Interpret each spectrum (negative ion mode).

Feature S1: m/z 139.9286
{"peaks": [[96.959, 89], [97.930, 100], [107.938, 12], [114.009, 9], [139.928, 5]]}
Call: Reads as inorganic or metal-containing ion. Estimated probability 0.80. Retention 694 s. CE 30.

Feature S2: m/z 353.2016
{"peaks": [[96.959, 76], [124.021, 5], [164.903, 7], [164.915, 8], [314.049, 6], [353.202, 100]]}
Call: Tentative formulas, best first: C16H33O6S- 0.14. Retention 710 s. CE 30.

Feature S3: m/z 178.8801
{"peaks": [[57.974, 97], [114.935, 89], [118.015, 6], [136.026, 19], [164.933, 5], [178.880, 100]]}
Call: Reads as inorganic or metal-containing ion. Estimated probability 0.80. Retention 697 s. CE 30.

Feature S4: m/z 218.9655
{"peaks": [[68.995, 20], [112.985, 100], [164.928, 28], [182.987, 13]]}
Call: Reads as inorganic or metal-containing ion. Estimated probability 0.80. Retention 705 s. CE 30.

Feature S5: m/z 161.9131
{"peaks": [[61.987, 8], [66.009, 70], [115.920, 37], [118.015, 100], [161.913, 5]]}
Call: Reads as inorganic or metal-containing ion. Estimated probability 0.80. The spectrum may be mixed. Retention 696 s. CE 30.

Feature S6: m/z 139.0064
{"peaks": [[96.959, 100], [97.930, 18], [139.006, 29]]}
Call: Likely formula C3H8O4S ([M-H]-, ion C3H7O4S-). Estimated probability 0.85. Retention 695 s. CE 30.
Ranked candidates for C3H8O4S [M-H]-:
0.24 propan-2-yl hydrogen sulfate, CC(C)OS(=O)(=O)O
0.21 propyl hydrogen sulfate, CCCOS(=O)(=O)O
0.05 2-hydroxypropane-1-sulfonic acid, CC(O)CS(=O)(=O)O
0.50 other

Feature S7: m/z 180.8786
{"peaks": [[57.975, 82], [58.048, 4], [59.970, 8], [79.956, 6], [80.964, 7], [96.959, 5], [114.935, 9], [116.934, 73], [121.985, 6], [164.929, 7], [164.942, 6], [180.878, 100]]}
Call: Reads as inorganic or metal-containing ion. Estimated probability 0.80. Retention 696 s. CE 30.

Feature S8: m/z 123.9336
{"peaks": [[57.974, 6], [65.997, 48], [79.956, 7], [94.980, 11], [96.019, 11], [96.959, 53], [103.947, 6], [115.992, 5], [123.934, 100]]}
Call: Reads as inorganic or metal-containing ion. Estimated probability 0.80. The spectrum may be mixed. Retention 700 s. CE 30.

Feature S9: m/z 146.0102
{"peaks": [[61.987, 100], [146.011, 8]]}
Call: The ion is C4H4NO5-. A better scan would help confirm this. Estimated probability 0.93. Retention 683 s. CE 30.

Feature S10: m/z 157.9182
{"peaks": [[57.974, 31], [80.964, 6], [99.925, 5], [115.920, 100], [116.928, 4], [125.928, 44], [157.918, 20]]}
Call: Reads as inorganic or metal-containing ion. Estimated probability 0.80. Retention 705 s. CE 30.

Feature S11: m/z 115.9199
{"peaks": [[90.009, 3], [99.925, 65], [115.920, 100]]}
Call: Reads as inorganic or metal-containing ion. Estimated probability 0.80. Retention 710 s. CE 30.

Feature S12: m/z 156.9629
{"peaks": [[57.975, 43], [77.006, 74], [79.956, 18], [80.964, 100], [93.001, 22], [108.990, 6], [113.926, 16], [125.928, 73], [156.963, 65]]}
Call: Reads as inorganic or metal-containing ion. Estimated probability 0.80. Retention 702 s. CE 30.

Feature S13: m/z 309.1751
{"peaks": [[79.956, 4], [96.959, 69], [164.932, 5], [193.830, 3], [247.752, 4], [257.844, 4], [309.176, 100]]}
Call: Tentative formulas, best first: C14H29O5S- 0.12. Retention 698 s. CE 30.

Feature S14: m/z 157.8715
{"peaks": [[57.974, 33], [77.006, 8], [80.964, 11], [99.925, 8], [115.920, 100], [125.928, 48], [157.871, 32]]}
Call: Reads as inorganic or metal-containing ion. Estimated probability 0.80. The spectrum may be mixed. Retention 706 s. CE 30.

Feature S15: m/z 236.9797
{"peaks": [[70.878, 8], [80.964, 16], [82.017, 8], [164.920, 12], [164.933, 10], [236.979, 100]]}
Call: Reads as inorganic or metal-containing ion. Estimated probability 0.65. Retention 690 s. CE 30.

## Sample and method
Organism: Homo sapiens
Mass spectrometer: Thermo Q Exactive Orbitrap
Strain: T24 bladder cancer cell line
Time: 24 h
Method: negative mode, reversed phase
Treatment: normoxia (control)
Material: cultured cells
Sample: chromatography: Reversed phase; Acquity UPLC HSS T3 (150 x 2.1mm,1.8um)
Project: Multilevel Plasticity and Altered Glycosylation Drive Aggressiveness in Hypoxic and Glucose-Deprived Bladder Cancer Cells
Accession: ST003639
